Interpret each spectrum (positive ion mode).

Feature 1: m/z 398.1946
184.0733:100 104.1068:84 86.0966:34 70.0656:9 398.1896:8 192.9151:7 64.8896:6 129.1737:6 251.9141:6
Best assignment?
Fragments: 184.0733 C5H15NO4P+, 104.1068 C5H14NO+. Likely formula C16H32NO8P ([M+H]+, ion C16H33NO8P+). Likely class: Glycerophospholipids. Eluted at 2.0 min.
Candidates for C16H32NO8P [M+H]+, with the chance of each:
  CCCC(=O)OCC(COP(=O)([O-])OCC[N+](C)(C)C)OC(=O)CCC: 0.16
  CCCCCC(=O)OCC(COP(=O)([O-])OCC[N+](C)(C)C)OC(C)=O: 0.07
  other: 0.77

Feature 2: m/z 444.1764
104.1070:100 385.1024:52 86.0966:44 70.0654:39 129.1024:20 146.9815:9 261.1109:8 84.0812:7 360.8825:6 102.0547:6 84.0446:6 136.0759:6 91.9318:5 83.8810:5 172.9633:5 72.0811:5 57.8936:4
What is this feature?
Candidate ion formulas, none certain: C22H26N3O7+, score 0.81. If right, neutral C22H25N3O7, [M+H]+. Precursor loses C3H9N to 385.1024. Fragments with one fitting formula: 104.1070 C5H14NO+, 86.0966 C5H12N+, 70.0654 C4H8N+. Eluted at 2.5 min.

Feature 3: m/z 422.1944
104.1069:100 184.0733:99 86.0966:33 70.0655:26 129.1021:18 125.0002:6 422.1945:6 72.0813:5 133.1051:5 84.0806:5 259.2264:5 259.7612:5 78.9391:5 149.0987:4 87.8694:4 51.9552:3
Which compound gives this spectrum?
Fragments with one fitting formula: 104.1069 C5H14NO+, 86.0966 C5H12N+, 70.0655 C4H8N+. Eluted at 2.5 min.

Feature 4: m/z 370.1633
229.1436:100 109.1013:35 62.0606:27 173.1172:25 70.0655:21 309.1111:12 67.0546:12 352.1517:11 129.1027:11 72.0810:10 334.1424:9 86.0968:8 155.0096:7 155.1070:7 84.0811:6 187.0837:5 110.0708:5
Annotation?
Main product ions: 229.1436 C12H21O4+, 109.1013 C8H13+, 62.0606 C2H8NO+. Tentatively the lipid LPE 9:1;O (C14H28NO8P, [M+H]+). Eluted at 2.6 min.

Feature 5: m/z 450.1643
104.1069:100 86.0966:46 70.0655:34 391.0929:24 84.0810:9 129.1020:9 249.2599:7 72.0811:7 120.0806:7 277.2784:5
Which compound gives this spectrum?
Fragments with one fitting formula: 104.1069 C5H14NO+, 86.0966 C5H12N+, 70.0655 C4H8N+. Eluted at 2.7 min.

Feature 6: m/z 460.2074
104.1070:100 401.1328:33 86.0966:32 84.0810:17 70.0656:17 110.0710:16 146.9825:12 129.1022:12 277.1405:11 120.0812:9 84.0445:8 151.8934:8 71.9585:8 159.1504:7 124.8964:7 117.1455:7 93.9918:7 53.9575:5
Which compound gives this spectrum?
Likely formula C19H36NO8P ([M+Na]+, ion C19H36NNaO8P+). Likely class: Glycerophospholipids. Eluted at 3.2 min.

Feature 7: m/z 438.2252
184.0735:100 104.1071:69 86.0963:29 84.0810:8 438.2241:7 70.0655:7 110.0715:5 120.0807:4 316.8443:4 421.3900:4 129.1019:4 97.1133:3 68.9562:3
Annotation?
Likely formula C19H36NO8P ([M+H]+, ion C19H37NO8P+). Likely class: Glycerophospholipids. Eluted at 3.2 min.

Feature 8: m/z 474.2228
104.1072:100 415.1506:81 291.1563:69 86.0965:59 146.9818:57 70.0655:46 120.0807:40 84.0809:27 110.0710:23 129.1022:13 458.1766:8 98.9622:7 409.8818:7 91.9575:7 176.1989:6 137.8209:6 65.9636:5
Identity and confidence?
Likely formula C20H38NO8P ([M+Na]+, ion C20H38NNaO8P+). Likely class: Glycerophospholipids. This ion alone may not settle the call. Eluted at 3.5 min.

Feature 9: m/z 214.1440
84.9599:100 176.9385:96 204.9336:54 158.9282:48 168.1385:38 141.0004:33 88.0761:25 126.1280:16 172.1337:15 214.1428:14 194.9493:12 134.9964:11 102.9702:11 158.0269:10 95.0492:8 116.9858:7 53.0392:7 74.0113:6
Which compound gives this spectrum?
Composition C11H20NO3+; not identified further. This scan alone may not settle the call. Much of the strong signal is not assigned to this ion. Eluted at 3.9 min.

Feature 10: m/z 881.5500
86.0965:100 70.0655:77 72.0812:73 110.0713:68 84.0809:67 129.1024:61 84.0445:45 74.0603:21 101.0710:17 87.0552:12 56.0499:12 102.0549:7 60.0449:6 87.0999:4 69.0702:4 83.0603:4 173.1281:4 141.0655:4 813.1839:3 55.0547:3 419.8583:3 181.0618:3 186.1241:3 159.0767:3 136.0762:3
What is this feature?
Fragments with one fitting formula: 86.0965 C5H12N+, 72.0812 C4H10N+, 70.0655 C4H8N+. Eluted at 4.6 min.

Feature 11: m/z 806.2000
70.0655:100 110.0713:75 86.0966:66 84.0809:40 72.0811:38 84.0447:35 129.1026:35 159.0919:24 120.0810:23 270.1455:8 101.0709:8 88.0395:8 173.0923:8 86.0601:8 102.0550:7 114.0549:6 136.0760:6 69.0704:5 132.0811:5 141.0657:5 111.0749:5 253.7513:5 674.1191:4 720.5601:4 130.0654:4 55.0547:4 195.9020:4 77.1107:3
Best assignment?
Fragments with one fitting formula: 110.0713 C5H8N3+, 86.0966 C5H12N+, 70.0655 C4H8N+. Eluted at 4.7 min.

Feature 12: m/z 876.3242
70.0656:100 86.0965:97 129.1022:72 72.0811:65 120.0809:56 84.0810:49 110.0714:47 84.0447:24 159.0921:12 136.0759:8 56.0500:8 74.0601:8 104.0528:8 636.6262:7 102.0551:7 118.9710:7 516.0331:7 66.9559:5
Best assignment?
Fragments with one fitting formula: 129.1022 C6H13N2O+, 86.0965 C5H12N+, 70.0656 C4H8N+. Eluted at 4.7 min.

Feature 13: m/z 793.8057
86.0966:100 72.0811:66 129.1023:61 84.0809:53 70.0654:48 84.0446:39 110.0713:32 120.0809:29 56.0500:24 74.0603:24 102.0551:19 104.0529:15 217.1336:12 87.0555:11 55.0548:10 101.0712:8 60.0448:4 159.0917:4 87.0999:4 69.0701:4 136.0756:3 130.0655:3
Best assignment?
Fragments with one fitting formula: 129.1023 C6H13N2O+, 86.0966 C5H12N+, 72.0811 C4H10N+. Eluted at 4.8 min.

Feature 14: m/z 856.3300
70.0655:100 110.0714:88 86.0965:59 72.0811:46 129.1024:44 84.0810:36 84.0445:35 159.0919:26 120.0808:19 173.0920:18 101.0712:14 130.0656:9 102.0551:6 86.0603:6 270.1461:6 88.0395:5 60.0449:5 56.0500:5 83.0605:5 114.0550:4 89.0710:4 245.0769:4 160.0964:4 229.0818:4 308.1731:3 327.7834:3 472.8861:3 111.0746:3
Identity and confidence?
Fragments with one fitting formula: 110.0714 C5H8N3+, 86.0965 C5H12N+, 70.0655 C4H8N+. Eluted at 4.8 min.

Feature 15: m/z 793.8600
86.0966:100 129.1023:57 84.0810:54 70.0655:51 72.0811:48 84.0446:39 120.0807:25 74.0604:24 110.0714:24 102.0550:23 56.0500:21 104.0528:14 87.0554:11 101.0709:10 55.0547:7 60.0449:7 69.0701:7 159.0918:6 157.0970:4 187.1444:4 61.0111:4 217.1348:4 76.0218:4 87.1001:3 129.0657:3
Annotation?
Fragments with one fitting formula: 129.1023 C6H13N2O+, 86.0966 C5H12N+, 84.0810 C5H10N+. Eluted at 4.8 min.

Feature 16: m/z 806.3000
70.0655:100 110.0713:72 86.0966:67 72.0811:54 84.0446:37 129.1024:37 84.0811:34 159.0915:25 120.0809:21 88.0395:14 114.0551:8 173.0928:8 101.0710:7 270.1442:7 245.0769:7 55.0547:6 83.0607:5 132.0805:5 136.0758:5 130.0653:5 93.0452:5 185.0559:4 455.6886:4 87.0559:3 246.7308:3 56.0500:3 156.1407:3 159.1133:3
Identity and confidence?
Fragments with one fitting formula: 110.0713 C5H8N3+, 86.0966 C5H12N+, 70.0655 C4H8N+. Eluted at 4.9 min.

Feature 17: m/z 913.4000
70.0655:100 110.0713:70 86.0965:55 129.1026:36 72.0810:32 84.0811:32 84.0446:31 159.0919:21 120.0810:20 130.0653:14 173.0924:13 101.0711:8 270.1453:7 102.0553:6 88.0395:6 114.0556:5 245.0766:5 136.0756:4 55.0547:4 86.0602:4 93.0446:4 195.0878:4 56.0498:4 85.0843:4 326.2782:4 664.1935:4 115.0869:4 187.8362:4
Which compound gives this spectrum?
Fragments with one fitting formula: 110.0713 C5H8N3+, 86.0965 C5H12N+, 70.0655 C4H8N+. Eluted at 4.9 min.

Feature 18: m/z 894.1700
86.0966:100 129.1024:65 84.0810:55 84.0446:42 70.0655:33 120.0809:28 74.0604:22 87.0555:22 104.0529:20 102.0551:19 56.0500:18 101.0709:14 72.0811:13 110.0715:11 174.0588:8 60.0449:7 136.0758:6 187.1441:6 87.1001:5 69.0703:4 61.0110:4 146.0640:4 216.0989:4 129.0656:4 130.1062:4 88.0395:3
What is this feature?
Fragments with one fitting formula: 129.1024 C6H13N2O+, 86.0966 C5H12N+, 84.0810 C5H10N+. Eluted at 5.1 min.

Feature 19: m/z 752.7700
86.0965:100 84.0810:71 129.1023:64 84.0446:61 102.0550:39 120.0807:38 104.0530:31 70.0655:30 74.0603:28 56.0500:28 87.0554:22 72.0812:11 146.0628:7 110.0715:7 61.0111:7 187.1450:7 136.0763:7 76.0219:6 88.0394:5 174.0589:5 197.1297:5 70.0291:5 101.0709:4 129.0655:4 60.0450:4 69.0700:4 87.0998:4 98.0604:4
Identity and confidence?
Fragments with one fitting formula: 129.1023 C6H13N2O+, 86.0965 C5H12N+, 84.0810 C5H10N+. Eluted at 5.1 min.

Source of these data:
Sample origin: Mus musculus
Acquired on: Q Exactive
This injection: extract: methanol-water (1:1); material: liver; method: reverse phase C18, positive ESI, Q Exactive
Title: ABX 3D Mouse Plates 1-16
Tags: 3DMouse
